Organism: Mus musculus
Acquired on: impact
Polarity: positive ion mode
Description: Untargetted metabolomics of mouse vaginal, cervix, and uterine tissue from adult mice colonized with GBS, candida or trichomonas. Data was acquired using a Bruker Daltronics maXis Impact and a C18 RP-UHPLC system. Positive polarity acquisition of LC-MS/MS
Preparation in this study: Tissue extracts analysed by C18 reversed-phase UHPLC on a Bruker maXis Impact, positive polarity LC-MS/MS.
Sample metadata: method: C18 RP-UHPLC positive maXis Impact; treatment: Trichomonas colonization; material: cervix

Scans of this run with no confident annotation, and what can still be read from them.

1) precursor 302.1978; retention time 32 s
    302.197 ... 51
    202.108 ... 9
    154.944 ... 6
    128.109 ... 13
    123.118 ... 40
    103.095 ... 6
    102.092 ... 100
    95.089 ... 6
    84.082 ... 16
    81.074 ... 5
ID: Candidate ion formulas, none certain: C15H28NO5+ 0.72. If right, neutral C15H27NO5, [M+H]+. If C15H28NO5+: fragments: 202.108 C9H16NO4+, 128.109 C7H14NO+, 123.118 C9H15+, 102.092 C5H12NO+, 84.082 C5H10N+.

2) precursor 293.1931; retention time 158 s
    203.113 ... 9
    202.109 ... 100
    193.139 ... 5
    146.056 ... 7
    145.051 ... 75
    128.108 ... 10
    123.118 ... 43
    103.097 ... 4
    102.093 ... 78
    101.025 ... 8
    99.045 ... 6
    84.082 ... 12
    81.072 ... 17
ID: Low-mass fragments fit 123.118 C9H15+, 84.082 C5H10N+, 81.072 C6H9+.

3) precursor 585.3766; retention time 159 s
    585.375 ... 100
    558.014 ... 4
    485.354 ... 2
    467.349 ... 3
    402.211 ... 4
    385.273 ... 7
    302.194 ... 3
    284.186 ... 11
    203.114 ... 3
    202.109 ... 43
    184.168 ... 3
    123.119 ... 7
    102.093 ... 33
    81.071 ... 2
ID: Low-mass fragments fit 123.119 C9H15+, 102.093 C5H12NO+, 81.071 C6H9+.

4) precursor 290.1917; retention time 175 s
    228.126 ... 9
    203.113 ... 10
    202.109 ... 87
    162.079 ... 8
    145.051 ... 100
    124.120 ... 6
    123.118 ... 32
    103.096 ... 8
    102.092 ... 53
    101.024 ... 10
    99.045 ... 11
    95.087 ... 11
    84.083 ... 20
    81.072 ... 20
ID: Low-mass fragments fit 123.118 C9H15+, 95.087 C7H11+, 81.072 C6H9+.

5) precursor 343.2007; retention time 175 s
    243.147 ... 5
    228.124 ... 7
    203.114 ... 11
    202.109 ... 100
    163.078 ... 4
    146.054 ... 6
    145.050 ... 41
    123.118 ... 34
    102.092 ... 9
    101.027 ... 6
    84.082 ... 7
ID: Low-mass fragments fit 123.118 C9H15+, 84.082 C5H10N+.

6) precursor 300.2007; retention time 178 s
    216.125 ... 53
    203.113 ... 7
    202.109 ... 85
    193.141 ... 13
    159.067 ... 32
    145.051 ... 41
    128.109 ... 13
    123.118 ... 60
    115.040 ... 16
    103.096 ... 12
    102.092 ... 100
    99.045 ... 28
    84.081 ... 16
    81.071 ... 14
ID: Probably not a sample metabolite as such: magnesium adduct ion, MgC12H31NO4Na+.

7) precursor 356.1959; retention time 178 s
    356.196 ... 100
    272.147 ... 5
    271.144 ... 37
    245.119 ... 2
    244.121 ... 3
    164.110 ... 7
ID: Ion C18H27N3NaO3+, likely [M+Na]+ of C18H27N3O3; structure open. This ion alone may not settle the call.
Fragment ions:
- 164.110 C10H14NO+ loss of C8H13N2NaO2
- 245.119 C15H17O3+ loss of C3H10N3Na
- 271.144 C14H20N2NaO2+ loss of C4H7NO
- 356.196 C18H27N3NaO3+ (precursor)

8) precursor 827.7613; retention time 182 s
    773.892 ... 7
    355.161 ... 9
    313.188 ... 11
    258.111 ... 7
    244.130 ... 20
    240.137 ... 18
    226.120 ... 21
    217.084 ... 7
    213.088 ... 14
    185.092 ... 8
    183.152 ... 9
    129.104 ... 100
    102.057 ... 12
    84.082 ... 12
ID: Low-mass fragments fit 129.104 C6H13N2O+, 102.057 C4H8NO2+, 84.082 C5H10N+.

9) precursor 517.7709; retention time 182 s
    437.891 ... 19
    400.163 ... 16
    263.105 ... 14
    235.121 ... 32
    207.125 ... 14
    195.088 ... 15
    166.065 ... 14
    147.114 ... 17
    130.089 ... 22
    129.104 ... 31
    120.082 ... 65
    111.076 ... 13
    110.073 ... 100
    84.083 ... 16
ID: Low-mass fragments fit 147.114 C6H15N2O2+, 130.089 C6H12NO2+, 129.104 C6H13N2O+, 120.082 C8H10N+. Commonly read as 120.082 (phenylalanine immonium), though other structures fit.

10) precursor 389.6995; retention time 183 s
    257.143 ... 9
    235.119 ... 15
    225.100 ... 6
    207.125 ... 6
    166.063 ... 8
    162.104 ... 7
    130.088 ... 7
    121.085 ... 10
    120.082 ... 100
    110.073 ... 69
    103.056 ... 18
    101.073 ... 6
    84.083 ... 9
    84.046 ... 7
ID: Low-mass fragments fit 130.088 C6H12NO2+, 120.082 C8H10N+, 103.056 C8H7+, 101.073 C4H9N2O+, 84.046 C4H6NO+. Commonly read as 120.082 (phenylalanine immonium), though other structures fit.

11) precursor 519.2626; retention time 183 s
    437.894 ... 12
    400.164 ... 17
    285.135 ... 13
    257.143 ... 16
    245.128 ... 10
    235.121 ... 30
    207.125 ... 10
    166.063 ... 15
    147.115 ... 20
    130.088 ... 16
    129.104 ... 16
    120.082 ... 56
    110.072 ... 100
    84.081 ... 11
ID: Low-mass fragments fit 130.088 C6H12NO2+, 120.082 C8H10N+, 84.081 C5H10N+. Commonly read as 120.082 (phenylalanine immonium), though other structures fit.

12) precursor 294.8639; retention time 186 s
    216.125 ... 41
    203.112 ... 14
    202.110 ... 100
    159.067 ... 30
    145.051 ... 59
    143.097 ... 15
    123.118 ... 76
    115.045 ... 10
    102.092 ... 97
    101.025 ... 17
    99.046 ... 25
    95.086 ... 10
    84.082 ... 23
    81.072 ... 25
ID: Low-mass fragments fit 84.082 C5H10N+. Commonly read as 84.082 (lysine or pipecolate immonium), though other structures fit.

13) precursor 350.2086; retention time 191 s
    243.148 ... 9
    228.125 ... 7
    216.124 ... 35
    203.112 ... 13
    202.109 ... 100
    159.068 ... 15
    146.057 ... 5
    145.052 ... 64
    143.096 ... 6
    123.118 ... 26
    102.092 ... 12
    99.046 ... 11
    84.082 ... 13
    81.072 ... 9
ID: Ion C18H28N3O4+, likely [M+H]+ of C18H27N3O4; structure open. A better scan would help confirm this.
Chance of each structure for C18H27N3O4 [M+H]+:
- 0.06 Leu-Ala-Phe, CC(C)CC(N)C(=O)NC(C)C(=O)NC(Cc1ccccc1)C(=O)O
- 0.06 Phe-Ala-Ile, CCC(C)C(NC(=O)C(C)NC(=O)C(N)Cc1ccccc1)C(=O)O
- 0.04 Phe-Ile-Ala, CCC(C)C(NC(=O)C(N)Cc1ccccc1)C(=O)NC(C)C(=O)O
- 0.04 Ala-Phe-Leu, CC(C)CC(NC(=O)C(Cc1ccccc1)NC(=O)C(C)N)C(=O)O
- 0.04 Phe-Leu-Ala, CC(C)CC(NC(=O)C(N)Cc1ccccc1)C(=O)NC(C)C(=O)O
- 0.76 something else
Fragment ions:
- 84.082 C5H10N+
- 99.046 C5H7O2+
- 102.092 C5H12NO+
- 123.118 C9H15+
- 145.052 C6H9O4+
- 202.109 C9H16NO4+ loss of C9H12N2
- 216.124 C10H18NO4+ loss of C8H10N2
- 228.125 C11H18NO4+ loss of C7H10N2

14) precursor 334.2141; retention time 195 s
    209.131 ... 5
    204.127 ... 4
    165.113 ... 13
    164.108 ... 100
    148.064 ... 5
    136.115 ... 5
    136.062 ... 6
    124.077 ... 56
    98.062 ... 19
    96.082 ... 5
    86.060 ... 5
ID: Ion C18H28N3O3+, likely [M+H]+ of C18H27N3O3; structure open.
Chance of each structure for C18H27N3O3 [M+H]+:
- 0.07 O=C1CCCN1C=CCC(CCN1CCCC1=O)N1CCCC1=O (in silico)
- 0.03 O=C1CCCN1C1CC(N2CCCC2=O)CC(N2CCCC2=O)C1 (in silico)
- 0.90 something else
Fragment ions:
- 86.060 C4H8NO+
- 96.082 C6H10N+
- 98.062 C5H8NO+
- 124.077 C7H10NO+
- 164.108 C10H14NO+ loss of C8H14N2O2
- 209.131 C11H17N2O2+ loss of C7H11NO

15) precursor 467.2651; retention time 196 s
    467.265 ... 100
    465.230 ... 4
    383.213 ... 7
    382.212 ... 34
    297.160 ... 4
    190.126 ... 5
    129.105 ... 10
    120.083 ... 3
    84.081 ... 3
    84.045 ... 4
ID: Tentative composition C24H36N4NaO4+.
Chance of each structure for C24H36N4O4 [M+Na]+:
- 0.11 CCCNC(=O)N(C)CC1Oc2ncc(C3=CCCC3)cc2C(=O)N(C(C)CO)CC1C
- 0.06 CC(C)NC(=O)N(C)CC1Oc2ccc(NC(=O)C3CC3)cc2C(=O)N(C(C)C)CC1C (in silico)
- 0.04 CC(C)NC(=O)N1CCC(CC(=O)O)C(CCN2CC3CC(C2)c2cccc(=O)n2C3)C1
- 0.79 something else
Fragment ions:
- 84.045 C4H6NO+
- 84.081 C5H10N+
- 120.083 C8H10N+
- 190.126 C12H16NO+
- 382.212 C20H29N3NaO3+ loss of C4H7NO
- 467.265 C24H36N4NaO4+ (precursor)
